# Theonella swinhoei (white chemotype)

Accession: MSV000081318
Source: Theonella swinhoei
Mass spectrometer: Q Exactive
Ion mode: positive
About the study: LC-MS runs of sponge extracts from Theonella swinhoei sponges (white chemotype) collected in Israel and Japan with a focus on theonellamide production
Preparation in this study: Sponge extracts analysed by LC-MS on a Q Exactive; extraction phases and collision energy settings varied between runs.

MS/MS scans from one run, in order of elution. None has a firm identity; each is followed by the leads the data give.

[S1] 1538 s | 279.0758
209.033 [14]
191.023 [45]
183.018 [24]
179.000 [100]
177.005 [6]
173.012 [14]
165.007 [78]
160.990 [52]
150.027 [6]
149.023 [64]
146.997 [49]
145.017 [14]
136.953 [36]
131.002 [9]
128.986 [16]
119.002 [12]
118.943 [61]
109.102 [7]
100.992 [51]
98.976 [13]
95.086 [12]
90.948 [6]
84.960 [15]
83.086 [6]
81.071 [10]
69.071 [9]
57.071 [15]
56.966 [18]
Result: Likely calcium adduct ion: CaC10H18NO4Na+. Estimated probability 0.56.

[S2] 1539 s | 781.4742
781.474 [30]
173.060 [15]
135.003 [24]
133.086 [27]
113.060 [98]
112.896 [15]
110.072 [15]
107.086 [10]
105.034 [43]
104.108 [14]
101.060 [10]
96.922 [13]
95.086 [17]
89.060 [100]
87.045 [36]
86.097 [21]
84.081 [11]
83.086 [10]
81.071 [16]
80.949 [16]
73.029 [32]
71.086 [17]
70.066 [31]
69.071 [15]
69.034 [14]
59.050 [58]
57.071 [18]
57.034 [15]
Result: Small ions: 133.086 C6H13O3+, 113.060 C6H9O2+, 110.072 C5H8N3+, 107.086 C8H11+, 104.108 C5H14NO+, 101.060 C5H9O2+, 95.086 C7H11+, 89.060 C4H9O2+, 87.045 C4H7O2+, 86.097 C5H12N+, 84.081 C5H10N+, 83.086 C6H11+, 81.071 C6H9+, 73.029 C3H5O2+, 71.086 C5H11+, 70.066 C4H8N+, 69.071 C5H9+, 69.034 C4H5O+, 59.050 C3H7O+, 57.034 C3H5O+.

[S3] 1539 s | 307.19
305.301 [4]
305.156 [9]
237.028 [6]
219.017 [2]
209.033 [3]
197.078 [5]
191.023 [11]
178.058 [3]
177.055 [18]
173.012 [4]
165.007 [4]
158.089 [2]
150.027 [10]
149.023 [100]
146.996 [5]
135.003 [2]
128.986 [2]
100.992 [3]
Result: Unassigned.

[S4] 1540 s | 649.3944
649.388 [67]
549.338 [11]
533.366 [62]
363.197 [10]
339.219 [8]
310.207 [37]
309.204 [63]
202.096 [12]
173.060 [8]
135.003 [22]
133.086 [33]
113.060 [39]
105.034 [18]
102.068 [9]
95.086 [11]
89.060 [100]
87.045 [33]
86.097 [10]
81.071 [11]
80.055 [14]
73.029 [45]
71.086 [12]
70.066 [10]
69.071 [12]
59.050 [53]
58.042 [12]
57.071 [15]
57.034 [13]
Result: Small ions: 113.060 C6H9O2+, 95.086 C7H11+, 89.060 C4H9O2+, 87.045 C4H7O2+, 86.097 C5H12N+, 81.071 C6H9+, 73.029 C3H5O2+, 71.086 C5H11+, 70.066 C4H8N+, 69.071 C5H9+, 59.050 C3H7O+.

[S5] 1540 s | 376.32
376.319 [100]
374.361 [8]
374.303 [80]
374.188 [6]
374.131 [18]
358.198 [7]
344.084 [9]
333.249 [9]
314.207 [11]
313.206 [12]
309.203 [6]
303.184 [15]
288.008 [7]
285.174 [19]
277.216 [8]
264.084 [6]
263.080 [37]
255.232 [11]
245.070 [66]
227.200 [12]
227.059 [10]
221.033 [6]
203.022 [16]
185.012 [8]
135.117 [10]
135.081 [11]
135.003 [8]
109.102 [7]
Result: Small ions: 135.117 C10H15+, 135.081 C9H11O+, 109.102 C8H13+.

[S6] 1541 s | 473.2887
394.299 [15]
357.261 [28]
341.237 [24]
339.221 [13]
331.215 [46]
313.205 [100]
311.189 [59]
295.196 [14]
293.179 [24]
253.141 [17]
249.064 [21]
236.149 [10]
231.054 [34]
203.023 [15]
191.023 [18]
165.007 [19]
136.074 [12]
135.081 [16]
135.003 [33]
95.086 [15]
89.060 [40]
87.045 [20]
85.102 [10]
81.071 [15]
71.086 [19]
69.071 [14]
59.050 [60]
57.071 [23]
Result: Small ions: 135.081 C9H11O+, 95.086 C7H11+, 89.060 C4H9O2+, 87.045 C4H7O2+, 85.102 C6H13+, 81.071 C6H9+, 71.086 C5H11+, 69.071 C5H9+.

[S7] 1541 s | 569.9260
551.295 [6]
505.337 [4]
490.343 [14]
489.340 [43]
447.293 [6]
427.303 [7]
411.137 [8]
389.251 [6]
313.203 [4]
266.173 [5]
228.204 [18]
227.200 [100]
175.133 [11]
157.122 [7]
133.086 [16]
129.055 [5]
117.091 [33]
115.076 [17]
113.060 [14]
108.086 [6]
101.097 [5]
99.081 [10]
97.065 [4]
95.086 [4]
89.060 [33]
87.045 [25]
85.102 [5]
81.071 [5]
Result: Small ions: 129.055 C6H9O3+, 117.091 C6H13O2+, 115.076 C6H11O2+, 113.060 C6H9O2+, 101.097 C6H13O+, 99.081 C6H11O+, 89.060 C4H9O2+, 87.045 C4H7O2+.

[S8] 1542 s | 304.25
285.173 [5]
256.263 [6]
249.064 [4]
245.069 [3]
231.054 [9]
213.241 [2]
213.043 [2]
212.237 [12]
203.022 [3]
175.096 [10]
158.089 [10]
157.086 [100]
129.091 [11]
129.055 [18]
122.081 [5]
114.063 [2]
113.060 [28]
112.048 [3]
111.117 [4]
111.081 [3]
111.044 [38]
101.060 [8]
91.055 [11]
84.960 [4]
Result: Small ions: 129.091 C7H13O2+, 122.081 C4H12NO3+, 101.060 C5H9O2+, 91.055 C7H7+.

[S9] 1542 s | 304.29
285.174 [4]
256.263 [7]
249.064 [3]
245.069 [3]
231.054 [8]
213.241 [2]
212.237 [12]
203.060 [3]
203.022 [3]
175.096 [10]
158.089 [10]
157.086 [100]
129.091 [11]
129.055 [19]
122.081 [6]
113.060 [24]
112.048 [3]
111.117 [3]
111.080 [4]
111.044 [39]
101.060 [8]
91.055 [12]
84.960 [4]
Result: Small ions: 101.060 C5H9O2+, 91.055 C7H7+.

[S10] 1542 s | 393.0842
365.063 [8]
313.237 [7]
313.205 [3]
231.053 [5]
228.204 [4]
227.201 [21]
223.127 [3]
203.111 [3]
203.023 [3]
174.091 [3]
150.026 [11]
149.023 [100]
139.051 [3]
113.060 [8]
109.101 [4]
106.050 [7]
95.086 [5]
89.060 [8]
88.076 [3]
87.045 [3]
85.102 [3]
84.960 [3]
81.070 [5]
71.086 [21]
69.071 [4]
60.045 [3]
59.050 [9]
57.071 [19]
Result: Small ions: 113.060 C6H9O2+, 106.050 C3H8NO3+, 89.060 C4H9O2+, 81.070 C6H9+, 71.086 C5H11+, 59.050 C3H7O+, 57.071 C4H9+.

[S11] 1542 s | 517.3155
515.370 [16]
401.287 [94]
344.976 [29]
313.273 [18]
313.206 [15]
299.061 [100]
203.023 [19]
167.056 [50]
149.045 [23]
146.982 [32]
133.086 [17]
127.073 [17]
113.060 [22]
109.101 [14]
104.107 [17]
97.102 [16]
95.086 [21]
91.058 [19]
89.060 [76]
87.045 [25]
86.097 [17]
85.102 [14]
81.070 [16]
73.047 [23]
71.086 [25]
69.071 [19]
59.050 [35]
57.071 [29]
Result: Small ions: 113.060 C6H9O2+, 109.101 C8H13+, 104.107 C5H14NO+, 97.102 C7H13+, 95.086 C7H11+, 89.060 C4H9O2+, 87.045 C4H7O2+, 86.097 C5H12N+, 85.102 C6H13+, 81.070 C6H9+, 71.086 C5H11+, 69.071 C5H9+, 59.050 C3H7O+, 57.071 C4H9+.

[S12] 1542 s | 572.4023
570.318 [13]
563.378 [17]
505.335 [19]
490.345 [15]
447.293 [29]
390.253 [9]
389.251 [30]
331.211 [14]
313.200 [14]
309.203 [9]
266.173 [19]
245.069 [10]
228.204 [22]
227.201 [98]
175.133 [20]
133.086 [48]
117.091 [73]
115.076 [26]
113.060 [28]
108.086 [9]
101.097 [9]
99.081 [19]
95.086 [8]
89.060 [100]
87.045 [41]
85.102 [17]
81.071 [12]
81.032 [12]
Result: Small ions: 133.086 C6H13O3+, 117.091 C6H13O2+, 115.076 C6H11O2+, 113.060 C6H9O2+, 101.097 C6H13O+, 99.081 C6H11O+, 95.086 C7H11+, 89.060 C4H9O2+, 87.045 C4H7O2+, 85.102 C6H13+, 81.071 C6H9+.

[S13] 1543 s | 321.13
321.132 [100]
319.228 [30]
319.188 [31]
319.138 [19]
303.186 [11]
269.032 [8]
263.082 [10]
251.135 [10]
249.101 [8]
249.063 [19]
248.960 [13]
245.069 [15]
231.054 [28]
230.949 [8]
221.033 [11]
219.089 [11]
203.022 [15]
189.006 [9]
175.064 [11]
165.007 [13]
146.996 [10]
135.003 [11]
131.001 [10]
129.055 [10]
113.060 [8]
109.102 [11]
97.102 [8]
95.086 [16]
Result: Small ions: 129.055 C6H9O3+, 113.060 C6H9O2+, 109.102 C8H13+, 97.102 C7H13+, 95.086 C7H11+.

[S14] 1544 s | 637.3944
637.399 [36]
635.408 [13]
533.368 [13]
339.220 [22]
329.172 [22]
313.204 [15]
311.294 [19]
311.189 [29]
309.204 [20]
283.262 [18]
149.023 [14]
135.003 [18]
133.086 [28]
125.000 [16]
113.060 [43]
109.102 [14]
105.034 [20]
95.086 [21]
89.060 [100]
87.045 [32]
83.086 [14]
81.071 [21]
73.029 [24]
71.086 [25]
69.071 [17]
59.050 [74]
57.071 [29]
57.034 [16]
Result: Small ions: 133.086 C6H13O3+, 113.060 C6H9O2+, 109.102 C8H13+, 95.086 C7H11+, 89.060 C4H9O2+, 87.045 C4H7O2+, 83.086 C6H11+, 81.071 C6H9+, 73.029 C3H5O2+, 71.086 C5H11+, 69.071 C5H9+, 59.050 C3H7O+, 57.034 C3H5O+.

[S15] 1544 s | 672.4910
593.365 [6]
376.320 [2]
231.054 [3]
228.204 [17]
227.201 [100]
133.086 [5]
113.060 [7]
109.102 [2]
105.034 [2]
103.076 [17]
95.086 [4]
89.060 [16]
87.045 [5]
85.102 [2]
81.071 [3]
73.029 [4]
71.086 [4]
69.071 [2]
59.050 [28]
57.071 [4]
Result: Small ions: 133.086 C6H13O3+, 113.060 C6H9O2+, 103.076 C5H11O2+, 89.060 C4H9O2+, 59.050 C3H7O+.

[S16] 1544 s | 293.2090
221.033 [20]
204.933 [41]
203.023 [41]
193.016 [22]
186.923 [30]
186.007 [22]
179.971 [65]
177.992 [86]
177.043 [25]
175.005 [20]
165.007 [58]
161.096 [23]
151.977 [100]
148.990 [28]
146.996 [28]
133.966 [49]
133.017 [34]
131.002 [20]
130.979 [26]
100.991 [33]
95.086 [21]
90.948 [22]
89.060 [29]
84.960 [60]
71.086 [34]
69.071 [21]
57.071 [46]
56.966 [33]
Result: Small ions: 95.086 C7H11+, 89.060 C4H9O2+, 71.086 C5H11+, 69.071 C5H9+, 57.071 C4H9+.

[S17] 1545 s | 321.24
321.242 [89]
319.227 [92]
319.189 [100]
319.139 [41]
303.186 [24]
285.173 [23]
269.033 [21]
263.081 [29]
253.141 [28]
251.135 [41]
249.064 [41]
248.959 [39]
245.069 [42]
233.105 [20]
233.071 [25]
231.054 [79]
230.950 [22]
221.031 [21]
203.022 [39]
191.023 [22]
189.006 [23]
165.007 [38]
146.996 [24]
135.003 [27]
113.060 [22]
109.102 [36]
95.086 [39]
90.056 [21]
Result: Small ions: 113.060 C6H9O2+, 109.102 C8H13+, 95.086 C7H11+, 90.056 C3H8NO2+.

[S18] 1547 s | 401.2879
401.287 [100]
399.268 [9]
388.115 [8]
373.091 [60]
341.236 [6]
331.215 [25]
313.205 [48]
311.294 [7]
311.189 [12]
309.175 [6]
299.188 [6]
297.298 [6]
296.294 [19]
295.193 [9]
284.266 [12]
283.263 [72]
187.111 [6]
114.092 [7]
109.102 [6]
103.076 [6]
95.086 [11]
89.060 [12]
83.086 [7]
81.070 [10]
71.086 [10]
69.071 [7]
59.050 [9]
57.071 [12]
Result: Small ions: 114.092 C6H12NO+, 109.102 C8H13+, 103.076 C5H11O2+, 95.086 C7H11+, 89.060 C4H9O2+, 83.086 C6H11+, 81.070 C6H9+, 71.086 C5H11+, 69.071 C5H9+, 59.050 C3H7O+, 57.071 C4H9+.

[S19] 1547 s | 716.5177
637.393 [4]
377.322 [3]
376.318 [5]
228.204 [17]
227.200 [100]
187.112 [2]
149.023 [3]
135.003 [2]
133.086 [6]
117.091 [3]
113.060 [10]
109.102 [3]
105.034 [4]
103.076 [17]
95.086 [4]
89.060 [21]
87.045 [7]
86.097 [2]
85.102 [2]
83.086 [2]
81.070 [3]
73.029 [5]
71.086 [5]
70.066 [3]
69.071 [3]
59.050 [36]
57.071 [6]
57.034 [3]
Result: Small ions: 133.086 C6H13O3+, 113.060 C6H9O2+, 103.076 C5H11O2+, 89.060 C4H9O2+, 87.045 C4H7O2+, 73.029 C3H5O2+, 59.050 C3H7O+, 57.071 C4H9+.
